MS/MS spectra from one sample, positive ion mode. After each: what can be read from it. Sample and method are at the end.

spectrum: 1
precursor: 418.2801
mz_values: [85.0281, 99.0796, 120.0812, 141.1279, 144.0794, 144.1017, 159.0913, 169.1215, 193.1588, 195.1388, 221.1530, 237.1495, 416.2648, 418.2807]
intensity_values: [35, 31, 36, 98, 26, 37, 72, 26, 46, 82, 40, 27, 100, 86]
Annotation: Tentative composition C21H40NO7+. Observed at 3.6 min.

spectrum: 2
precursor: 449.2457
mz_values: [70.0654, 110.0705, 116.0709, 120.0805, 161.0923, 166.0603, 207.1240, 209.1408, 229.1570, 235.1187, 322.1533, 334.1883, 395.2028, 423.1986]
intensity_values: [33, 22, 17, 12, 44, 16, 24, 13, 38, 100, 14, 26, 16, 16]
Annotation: Probably not a sample metabolite as such: magnesium adduct ion, MgC17H37N4O8+. Observed at 3.6 min.

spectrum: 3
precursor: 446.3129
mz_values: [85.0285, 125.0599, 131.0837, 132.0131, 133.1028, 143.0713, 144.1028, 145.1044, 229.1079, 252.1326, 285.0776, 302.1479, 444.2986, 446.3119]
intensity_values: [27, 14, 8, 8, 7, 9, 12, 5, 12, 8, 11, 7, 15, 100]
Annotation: Tentative composition C23H44NO7+. This scan alone may not settle the call. Observed at 3.7 min.

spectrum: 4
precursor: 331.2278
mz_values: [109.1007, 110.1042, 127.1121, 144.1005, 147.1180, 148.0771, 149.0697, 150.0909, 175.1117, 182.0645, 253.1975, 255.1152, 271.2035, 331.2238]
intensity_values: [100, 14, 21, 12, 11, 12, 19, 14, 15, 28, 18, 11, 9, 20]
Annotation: Composition C21H31O3+; not identified further. This scan alone may not settle the call. Observed at 3.7 min.

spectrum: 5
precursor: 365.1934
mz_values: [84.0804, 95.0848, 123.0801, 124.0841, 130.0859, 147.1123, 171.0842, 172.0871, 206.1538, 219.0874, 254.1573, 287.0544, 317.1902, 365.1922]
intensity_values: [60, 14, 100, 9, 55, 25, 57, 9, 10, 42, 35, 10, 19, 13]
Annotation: C16H33N2O3S2+; most likely C16H32N2O3S2 as [M+H]+. No structure assigned. Class: Carboxylic acids and derivatives. Observed at 3.8 min.
Chance of each structure for C16H32N2O3S2 [M+H]+: CSCCC(CCCCC(=O)NCCCCC(N)C(=O)O)SC (in silico): 0.18; something else: 0.82
Annotated peaks: m/z 84.0804 C5H10N+; m/z 95.0848 C7H11+; m/z 123.0801 C8H11O+; m/z 130.0859 C6H12NO2+; m/z 147.1123 C6H15N2O2+; m/z 171.0842 C9H15OS+; m/z 206.1538 C13H20NO+; m/z 219.0874 C10H19OS2+; m/z 254.1573 C14H24NOS+; m/z 317.1902 C15H29N2O3S+ (loss of CH4S); m/z 365.1922 C16H33N2O3S2+ (precursor)

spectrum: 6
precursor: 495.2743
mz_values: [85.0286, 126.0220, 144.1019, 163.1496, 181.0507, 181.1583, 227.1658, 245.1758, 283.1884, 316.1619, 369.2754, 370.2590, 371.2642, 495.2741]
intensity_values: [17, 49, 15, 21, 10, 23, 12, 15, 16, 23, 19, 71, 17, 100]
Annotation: C22H43N2O8S+; most likely C22H42N2O8S as [M+H]+. No structure assigned. Observed at 3.8 min.
Chance of each structure for C22H42N2O8S [M+H]+: C[N+](C)(C)CC(CC(=O)[O-])OC(=O)CCCCCCCCCCCC(=O)NCCS(=O)(=O)O (in silico): 0.21; something else: 0.79
Annotated peaks: m/z 85.0286 C4H5O2+; m/z 126.0220 C2H8NO3S+; m/z 144.1019 C7H14NO2+; m/z 181.1583 C12H21O+; m/z 227.1658 C16H21N+•; m/z 316.1619 C14H24N2O6+•; m/z 369.2754 C20H37N2O4+; m/z 370.2590 C20H36NO5+; m/z 495.2741 C22H43N2O8S+ (precursor)

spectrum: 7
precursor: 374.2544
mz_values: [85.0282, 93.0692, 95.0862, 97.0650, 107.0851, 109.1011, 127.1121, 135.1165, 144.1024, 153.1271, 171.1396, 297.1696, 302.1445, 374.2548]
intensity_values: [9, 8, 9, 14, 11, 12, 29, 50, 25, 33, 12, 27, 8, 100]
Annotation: C19H36NO6+; most likely C19H35NO6 as [M+H]+. No structure assigned. Observed at 3.8 min.
Chance of each structure for C19H35NO6 [M+H]+: CCCCCC(O)C1CCC(CC(=O)OC(CC(=O)[O-])C[N+](C)(C)C)O1 (in silico): 0.12; something else: 0.88
Annotated peaks: m/z 85.0282 C4H5O2+; m/z 93.0692 C7H9+; m/z 95.0862 C7H11+; m/z 97.0650 C6H9O+; m/z 107.0851 C8H11+; m/z 109.1011 C8H13+; m/z 127.1121 C8H15O+; m/z 135.1165 C10H15+; m/z 144.1024 C7H14NO2+; m/z 153.1271 C10H17O+; m/z 297.1696 C16H25O5+ (loss of C3H11NO); m/z 374.2548 C19H36NO6+ (precursor)

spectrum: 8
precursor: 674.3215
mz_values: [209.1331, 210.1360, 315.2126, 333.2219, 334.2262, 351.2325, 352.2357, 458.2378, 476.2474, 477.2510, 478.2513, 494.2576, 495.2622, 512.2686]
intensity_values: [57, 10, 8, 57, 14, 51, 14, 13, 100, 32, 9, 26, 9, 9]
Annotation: Tentative composition C32H52NO12S+. Observed at 3.9 min.
Chance of each structure for C32H51NO12S [M+H]+: CC(CCC(=O)NCCS(=O)(=O)O)C1CCC2C3C(O)CC4=CC(=O)CCC4(C)C3CC(OC3OC(CO)C(O)C(O)C3O)C12C (in silico): 0.08; CC(CCC(=O)NCCS(=O)(=O)O)C1CCC2C3C(OC4OC(CO)C(O)C(O)C4O)CC4=CC(=O)CCC4(C)C3CC(O)C12C (in silico): 0.04; something else: 0.88
Annotated peaks: m/z 209.1331 C16H17+; m/z 315.2126 C21H31S+; m/z 333.2219 C24H29O+; m/z 351.2325 C24H31O2+; m/z 458.2378 C22H36NO9+; m/z 494.2576 C26H40NO6S+

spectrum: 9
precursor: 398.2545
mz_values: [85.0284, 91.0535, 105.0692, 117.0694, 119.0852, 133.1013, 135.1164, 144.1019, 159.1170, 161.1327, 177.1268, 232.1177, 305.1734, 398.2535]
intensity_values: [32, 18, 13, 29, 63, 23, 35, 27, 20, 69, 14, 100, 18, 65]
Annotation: C21H36NO6+; most likely C21H35NO6 as [M+H]+. No structure assigned. Observed at 3.9 min.
Annotated peaks: m/z 85.0284 C4H5O2+; m/z 91.0535 C7H7+; m/z 105.0692 C8H9+; m/z 117.0694 C9H9+; m/z 119.0852 C9H11+; m/z 133.1013 C10H13+; m/z 135.1164 C10H15+; m/z 144.1019 C7H14NO2+; m/z 159.1170 C12H15+; m/z 161.1327 C12H17+; m/z 177.1268 C12H17O+; m/z 232.1177 C10H18NO5+; m/z 305.1734 C18H25O4+ (loss of C3H11NO2); m/z 398.2535 C21H36NO6+ (precursor)

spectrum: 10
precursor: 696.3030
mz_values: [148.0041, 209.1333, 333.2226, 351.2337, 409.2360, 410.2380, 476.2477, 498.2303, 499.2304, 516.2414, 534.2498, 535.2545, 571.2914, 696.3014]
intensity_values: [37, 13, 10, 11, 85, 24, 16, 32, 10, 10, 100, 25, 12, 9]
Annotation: Tentative composition C32H51NNaO12S+. Observed at 3.9 min.
Chance of each structure for C32H51NO12S [M+Na]+: CC(CCC(=O)NCCS(=O)(=O)O)C1CCC2C3C(O)CC4=CC(=O)CCC4(C)C3CC(OC3OC(CO)C(O)C(O)C3O)C12C (in silico): 0.12; CC(CCC(=O)NCCS(=O)(=O)O)C1CCC2C3C(OC4OC(CO)C(O)C(O)C4O)CC4=CC(=O)CCC4(C)C3CC(O)C12C (in silico): 0.03; something else: 0.85
Annotated peaks: m/z 148.0041 C2H7NNaO3S+; m/z 409.2360 C24H34NaO4+; m/z 499.2304 C26H36NaO8+; m/z 534.2498 C26H41NNaO7S+; m/z 696.3014 C32H51NNaO12S+ (precursor)

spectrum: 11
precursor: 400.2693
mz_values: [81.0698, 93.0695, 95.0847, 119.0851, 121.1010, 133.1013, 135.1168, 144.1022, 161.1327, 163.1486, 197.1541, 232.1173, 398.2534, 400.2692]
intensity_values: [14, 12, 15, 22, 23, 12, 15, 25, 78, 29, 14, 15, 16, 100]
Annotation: C21H38NO6+; most likely C21H37NO6 as [M+H]+. No structure assigned. Observed at 3.9 min.
Annotated peaks: m/z 81.0698 C6H9+; m/z 93.0695 C7H9+; m/z 95.0847 C7H11+; m/z 119.0851 C9H11+; m/z 121.1010 C9H13+; m/z 133.1013 C10H13+; m/z 135.1168 C10H15+; m/z 144.1022 C7H14NO2+; m/z 161.1327 C12H17+; m/z 163.1486 C12H19+; m/z 197.1541 C12H21O2+; m/z 232.1173 C10H18NO5+; m/z 400.2692 C21H38NO6+ (precursor)

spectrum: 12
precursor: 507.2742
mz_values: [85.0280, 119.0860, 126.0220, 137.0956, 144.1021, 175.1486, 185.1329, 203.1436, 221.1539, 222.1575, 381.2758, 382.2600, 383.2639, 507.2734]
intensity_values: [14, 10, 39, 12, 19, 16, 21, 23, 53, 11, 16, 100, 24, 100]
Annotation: Tentative composition C23H43N2O8S+. Observed at 3.9 min.
Annotated peaks: m/z 85.0280 C4H5O2+; m/z 119.0860 C9H11+; m/z 126.0220 C2H8NO3S+; m/z 137.0956 C9H13O+; m/z 144.1021 C7H14NO2+; m/z 175.1486 C13H19+; m/z 185.1329 C14H17+; m/z 203.1436 C14H19O+; m/z 221.1539 C14H21O2+; m/z 381.2758 C21H37N2O4+; m/z 382.2600 C21H36NO5+; m/z 507.2734 C23H43N2O8S+ (precursor)

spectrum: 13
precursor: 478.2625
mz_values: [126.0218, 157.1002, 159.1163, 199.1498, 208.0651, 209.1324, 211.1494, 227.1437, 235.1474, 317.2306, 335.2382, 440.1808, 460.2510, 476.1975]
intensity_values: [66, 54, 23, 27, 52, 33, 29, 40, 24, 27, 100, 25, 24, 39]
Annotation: Likely CC(CCC(=O)NCCS(=O)(=O)O)C1CCC2C3C(O)CC4CC(=O)CCC4(C)C3CC(O)C12C or a close isomer (C26H43NO7S, [M+H-2H2O]+). Observed at 3.9 min.
Annotated peaks: m/z 126.0218 C2H8NO3S+; m/z 157.1002 C12H13+; m/z 159.1163 C12H15+; m/z 209.1324 C16H17+; m/z 227.1437 C16H19O+; m/z 235.1474 C18H19+; m/z 335.2382 C24H31O+; m/z 460.2510 C26H38NO4S+ (loss of H2O)

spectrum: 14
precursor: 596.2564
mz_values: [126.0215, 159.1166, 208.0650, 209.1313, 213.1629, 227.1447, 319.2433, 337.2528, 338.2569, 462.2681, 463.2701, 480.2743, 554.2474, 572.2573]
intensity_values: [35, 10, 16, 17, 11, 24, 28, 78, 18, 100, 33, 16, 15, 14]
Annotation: Tentatively 3-Sulfocholyltaurine, CC(CCC(=O)NCCS(=O)(=O)O)C1CCC2C3C(O)CC4CC(OS(=O)(=O)O)CCC4(C)C3CC(O)C12C or a related isomer (C26H45NO10S2, [M+H]+). Class: Steroids and steroid derivatives. Observed at 4.0 min.
Chance of each structure for C26H45NO10S2 [M+H]+: 3-Sulfocholyltaurine, CC(CCC(=O)NCCS(=O)(=O)O)C1CCC2C3C(O)CC4CC(OS(=O)(=O)O)CCC4(C)C3CC(O)C12C: 0.40; CC(CCC(=O)NCCS(=O)(=O)O)C1CCC2C3C(OS(=O)(=O)O)CC4CC(O)CCC4(C)C3CC(O)C12C: 0.13; CC(CCC(=O)NCCS(=O)(=O)O)C1CCC2C3C(OS(=O)(=O)O)C(O)C4CC(O)CCC4(C)C3CCC12C: 0.06; something else: 0.41
Annotated peaks: m/z 126.0215 C2H8NO3S+; m/z 159.1166 C12H15+; m/z 213.1629 C16H21+; m/z 319.2433 C24H31+; m/z 337.2528 C24H33O+; m/z 554.2474 C24H44NO9S2+ (loss of C2H2O)

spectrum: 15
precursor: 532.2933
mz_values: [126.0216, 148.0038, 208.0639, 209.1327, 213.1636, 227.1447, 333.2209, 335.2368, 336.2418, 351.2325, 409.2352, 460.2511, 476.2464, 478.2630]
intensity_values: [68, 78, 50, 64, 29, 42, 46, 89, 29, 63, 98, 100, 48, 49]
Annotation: C26H46NO8S+; most likely C26H45NO8S as [M+H]+. No structure assigned. Class: Steroids and steroid derivatives. Observed at 4.0 min.
Chance of each structure for C26H45NO8S [M+H]+: CC(CCC(=O)NCCS(=O)(=O)O)C1CCC2C3C(O)CC4C(O)C(O)CCC4(C)C3CC(O)C12C: 0.09; CC(CCC(=O)NCCS(=O)(=O)O)C1CCC2(O)C3C(O)CC4CC(O)CC(O)C4(C)C3CCC12C: 0.06; CC(CCC(=O)NCCS(=O)(=O)O)C1CCC2C3C(O)C(O)C4CC(O)CCC4(C)C3CC(O)C12C (in silico): 0.04; something else: 0.81
Annotated peaks: m/z 126.0216 C2H8NO3S+; m/z 208.0639 C7H14NO4S+; m/z 209.1327 C16H17+; m/z 213.1636 C16H21+; m/z 333.2209 C24H29O+; m/z 335.2368 C24H31O+; m/z 351.2325 C24H31O2+; m/z 460.2511 C26H38NO4S+ (loss of H8O4); m/z 478.2630 C26H40NO5S+ (loss of 3 H2O)

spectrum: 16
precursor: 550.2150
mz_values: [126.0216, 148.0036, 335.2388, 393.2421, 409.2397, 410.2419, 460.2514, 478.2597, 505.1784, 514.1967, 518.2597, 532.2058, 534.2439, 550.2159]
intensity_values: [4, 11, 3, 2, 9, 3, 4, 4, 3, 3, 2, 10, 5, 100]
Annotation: Not annotated. Observed at 4.0 min.

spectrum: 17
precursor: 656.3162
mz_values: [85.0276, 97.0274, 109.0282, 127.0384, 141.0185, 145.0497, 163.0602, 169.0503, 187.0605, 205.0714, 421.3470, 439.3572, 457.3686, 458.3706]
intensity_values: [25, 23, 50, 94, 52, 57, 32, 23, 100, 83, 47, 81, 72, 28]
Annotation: By mass alone: 141.0185 C6H5O4+, 109.0282 C6H5O2+, 85.0276 C4H5O2+. Observed at 4.1 min.

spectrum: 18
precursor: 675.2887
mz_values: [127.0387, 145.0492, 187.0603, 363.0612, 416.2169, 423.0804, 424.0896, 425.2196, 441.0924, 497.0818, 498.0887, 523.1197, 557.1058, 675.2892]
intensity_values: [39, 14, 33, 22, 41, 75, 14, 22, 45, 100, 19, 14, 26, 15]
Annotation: Unknown. Observed at 4.1 min.

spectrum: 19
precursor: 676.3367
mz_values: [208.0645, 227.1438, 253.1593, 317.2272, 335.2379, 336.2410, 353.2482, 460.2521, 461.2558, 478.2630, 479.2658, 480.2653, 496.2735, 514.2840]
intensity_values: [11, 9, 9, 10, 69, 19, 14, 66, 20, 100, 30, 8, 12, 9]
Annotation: C32H54NO12S+; most likely C32H53NO12S as [M+H]+. No structure assigned. Class: Steroids and steroid derivatives. Observed at 4.1 min.
Annotated peaks: m/z 208.0645 C7H14NO4S+; m/z 227.1438 C16H19O+; m/z 253.1593 C18H21O+; m/z 317.2272 C24H29+; m/z 335.2379 C24H31O+; m/z 353.2482 C24H33O2+; m/z 460.2521 C22H38NO9+; m/z 496.2735 C26H42NO6S+; m/z 514.2840 C26H44NO7S+

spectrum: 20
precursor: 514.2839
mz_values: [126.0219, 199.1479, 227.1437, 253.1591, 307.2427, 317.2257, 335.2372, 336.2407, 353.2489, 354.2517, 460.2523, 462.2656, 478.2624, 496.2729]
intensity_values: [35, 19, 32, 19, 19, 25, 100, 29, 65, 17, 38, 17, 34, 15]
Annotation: Likely 7-oxo-taurodeoxycholate, CC(CCC(=O)NCCS(=O)(=O)O)C1CCC2C3C(=O)CC4CC(O)CCC4(C)C3CC(O)C12C (C26H43NO7S, [M+H]+). Observed at 4.1 min.
Chance of each structure for C26H43NO7S [M+H]+: 7-oxo-taurodeoxycholate, CC(CCC(=O)NCCS(=O)(=O)O)C1CCC2C3C(=O)CC4CC(O)CCC4(C)C3CC(O)C12C: 0.70; something else: 0.30
Annotated peaks: m/z 126.0219 C2H8NO3S+; m/z 199.1479 C15H19+; m/z 227.1437 C16H19O+; m/z 253.1591 C18H21O+; m/z 307.2427 C23H31+; m/z 317.2257 C24H29+; m/z 335.2372 C24H31O+; m/z 460.2523 C26H38NO4S+ (loss of 3 H2O); m/z 478.2624 C26H40NO5S+ (loss of 2 H2O); m/z 496.2729 C26H42NO6S+ (loss of H2O)

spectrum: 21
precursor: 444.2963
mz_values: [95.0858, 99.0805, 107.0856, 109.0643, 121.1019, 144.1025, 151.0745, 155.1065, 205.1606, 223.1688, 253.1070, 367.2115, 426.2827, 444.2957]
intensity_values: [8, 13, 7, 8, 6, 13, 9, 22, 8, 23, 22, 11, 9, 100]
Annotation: Tentative composition C23H42NO7+. Observed at 4.2 min.
Annotated peaks: m/z 95.0858 C7H11+; m/z 99.0805 C6H11O+; m/z 107.0856 C8H11+; m/z 109.0643 C7H9O+; m/z 121.1019 C9H13+; m/z 144.1025 C7H14NO2+; m/z 151.0745 C9H11O2+; m/z 155.1065 C9H15O2+; m/z 223.1688 C14H23O2+; m/z 367.2115 C20H31O6+ (loss of C3H11NO); m/z 426.2827 C23H40NO6+ (loss of H2O); m/z 444.2957 C23H42NO7+ (precursor)

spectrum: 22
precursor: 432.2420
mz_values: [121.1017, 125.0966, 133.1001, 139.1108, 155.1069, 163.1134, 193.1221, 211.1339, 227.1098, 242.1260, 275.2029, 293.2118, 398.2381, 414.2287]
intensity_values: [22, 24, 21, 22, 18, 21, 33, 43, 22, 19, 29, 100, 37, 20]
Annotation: Tentative composition C21H38NO6S+. Observed at 4.2 min.
Annotated peaks: m/z 121.1017 C9H13+; m/z 125.0966 C8H13O+; m/z 139.1108 C9H15O+; m/z 155.1069 C9H15O2+; m/z 193.1221 C12H17O2+; m/z 227.1098 C12H19O2S+; m/z 275.2029 C15H31O2S+; m/z 293.2118 C18H29O3+; m/z 414.2287 C21H36NO5S+ (loss of H2O)

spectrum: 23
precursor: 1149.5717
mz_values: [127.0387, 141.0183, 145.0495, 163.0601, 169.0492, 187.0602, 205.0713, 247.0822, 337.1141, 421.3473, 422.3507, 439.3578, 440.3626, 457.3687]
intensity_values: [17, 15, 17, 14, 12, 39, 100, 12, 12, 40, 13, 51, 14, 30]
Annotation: Tentatively CC(=O)OC1C(OC2OC(C)C(O)C(O)C2O)C(C)(C)CC2C3=CCC4C5(C)CCC(OC6OC(C(=O)O)C(O)C(OC7OC(CO)C(O)C7O)C6OC6OC(CO)C(O)C(O)C6O)C(C)(C)C5CCC4(C)C3(C)CC(O)C21CO or a related isomer (C55H88O25, [M+H]+). Observed at 4.2 min.
Annotated peaks: m/z 127.0387 C6H7O3+; m/z 141.0183 C6H5O4+; m/z 145.0495 C6H9O4+; m/z 163.0601 C6H11O5+; m/z 169.0492 C8H9O4+; m/z 187.0602 C8H11O5+; m/z 205.0713 C8H13O6+; m/z 247.0822 C10H15O7+; m/z 337.1141 C13H21O10+; m/z 421.3473 C30H45O+; m/z 439.3578 C30H47O2+; m/z 457.3687 C30H49O3+

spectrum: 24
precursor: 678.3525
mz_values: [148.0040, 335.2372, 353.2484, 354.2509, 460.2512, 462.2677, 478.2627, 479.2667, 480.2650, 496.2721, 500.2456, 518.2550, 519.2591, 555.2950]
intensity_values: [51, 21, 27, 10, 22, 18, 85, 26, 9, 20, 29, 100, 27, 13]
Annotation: Tentatively CC(CCC(=O)NCCS(=O)(=O)O)C1CCC2C3C(O)CC4CC(OC5OC(CO)C(O)C(O)C5O)CCC4(C)C3CC(O)C12C or a related isomer (C32H55NO12S, [M+H]+). Class: Steroids and steroid derivatives. This scan alone may not settle the call. Observed at 4.2 min.
Chance of each structure for C32H55NO12S [M+H]+: CC(CCC(=O)NCCS(=O)(=O)O)C1CCC2C3C(O)CC4CC(OC5OC(CO)C(O)C(O)C5O)CCC4(C)C3CC(O)C12C: 0.35; something else: 0.65
Annotated peaks: m/z 335.2372 C24H31O+; m/z 353.2484 C24H33O2+; m/z 462.2677 C22H40NO9+; m/z 478.2627 C22H40NO10+; m/z 496.2721 C26H42NO6S+; m/z 500.2456 C25H40O8S+•; m/z 518.2550 C25H42O9S+•

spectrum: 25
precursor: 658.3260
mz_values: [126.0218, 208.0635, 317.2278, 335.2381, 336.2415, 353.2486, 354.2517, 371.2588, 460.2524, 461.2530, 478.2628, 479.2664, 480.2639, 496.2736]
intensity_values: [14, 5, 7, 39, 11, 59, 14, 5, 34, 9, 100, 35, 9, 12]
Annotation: C32H52NO11S+; most likely C32H51NO11S as [M+H]+. No structure assigned. Observed at 4.2 min.
Chance of each structure for C32H51NO11S [M+H]+: CC(CCC(=O)NCCS(=O)(=O)O)C1CCC2C3C(OC4OC(CO)C(O)C(O)C4O)CC4=CC(=O)CCC4(C)C3CCC12C (in silico): 0.15; something else: 0.85
Annotated peaks: m/z 126.0218 C2H8NO3S+; m/z 208.0635 C7H14NO4S+; m/z 335.2381 C24H31O+; m/z 353.2486 C24H33O2+; m/z 371.2588 C24H35O3+; m/z 478.2628 C26H40NO5S+; m/z 480.2639 C22H42NO8S+; m/z 496.2736 C26H42NO6S+

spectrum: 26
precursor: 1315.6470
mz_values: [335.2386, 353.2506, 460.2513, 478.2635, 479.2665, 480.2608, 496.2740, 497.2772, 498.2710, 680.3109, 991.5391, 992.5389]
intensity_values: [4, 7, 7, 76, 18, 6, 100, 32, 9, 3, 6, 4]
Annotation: C64H103N2O22S2+; most likely C32H51NO11S as [2M+H]+. No structure assigned. Another ion of the same compound would help confirm this. Observed at 4.2 min.
Annotated peaks: m/z 335.2386 C21H35OS+; m/z 353.2506 C21H37O2S+; m/z 460.2513 C26H38NO4S+

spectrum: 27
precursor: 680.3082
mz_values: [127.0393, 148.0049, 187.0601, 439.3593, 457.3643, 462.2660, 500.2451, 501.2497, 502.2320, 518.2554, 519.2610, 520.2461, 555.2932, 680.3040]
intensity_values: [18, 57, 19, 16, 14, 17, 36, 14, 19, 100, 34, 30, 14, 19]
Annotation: Tentative composition C32H51NNaO11S+. Observed at 4.2 min.
Annotated peaks: m/z 127.0393 C6H7O3+; m/z 187.0601 C8H11O5+; m/z 502.2320 C20H40NO11S+; m/z 518.2554 C26H41NNaO6S+; m/z 680.3040 C32H51NNaO11S+ (precursor)

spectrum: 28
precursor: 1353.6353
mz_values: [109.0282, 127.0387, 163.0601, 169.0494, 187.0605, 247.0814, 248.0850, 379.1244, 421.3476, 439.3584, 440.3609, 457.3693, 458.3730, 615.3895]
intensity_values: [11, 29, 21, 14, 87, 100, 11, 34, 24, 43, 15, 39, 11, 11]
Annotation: Tentative composition C63H101O31+. Class: Organooxygen compounds. Observed at 4.3 min.
Annotated peaks: m/z 109.0282 C6H5O2+; m/z 127.0387 C6H7O3+; m/z 163.0601 C6H11O5+; m/z 169.0494 C8H9O4+; m/z 187.0605 C8H11O5+; m/z 247.0814 C10H15O7+; m/z 379.1244 C15H23O11+; m/z 421.3476 C30H45O+; m/z 439.3584 C30H47O2+; m/z 457.3693 C30H49O3+

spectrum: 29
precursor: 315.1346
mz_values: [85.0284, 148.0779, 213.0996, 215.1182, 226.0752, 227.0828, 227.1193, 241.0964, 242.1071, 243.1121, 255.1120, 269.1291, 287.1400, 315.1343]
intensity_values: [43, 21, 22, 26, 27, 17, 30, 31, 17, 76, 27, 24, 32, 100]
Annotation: C17H19N2O4+; most likely C17H18N2O4 as [M+H]+. No structure assigned. Observed at 4.3 min.
Annotated peaks: m/z 85.0284 C4H5O2+; m/z 213.0996 C10H15NO4+•; m/z 215.1182 C13H15N2O+; m/z 241.0964 C14H13N2O2+ (loss of C3H6O2); m/z 243.1121 C14H15N2O2+ (loss of C3H4O2); m/z 255.1120 C15H15N2O2+ (loss of C2H4O2); m/z 269.1291 C16H17N2O2+ (loss of CH2O2); m/z 287.1400 C16H19N2O3+ (loss of CO); m/z 315.1343 C17H19N2O4+ (precursor)

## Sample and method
Source: Acinonyx jubatus
Instrument: maXis
Study design: Fecal metabolomics of captive cheetahs, some with cheetah liver necrosis syndrome, during a diet change, plus diet and environmental samples.
Treatment: Special Beef diet
Health: healthy
Material: feces
Project: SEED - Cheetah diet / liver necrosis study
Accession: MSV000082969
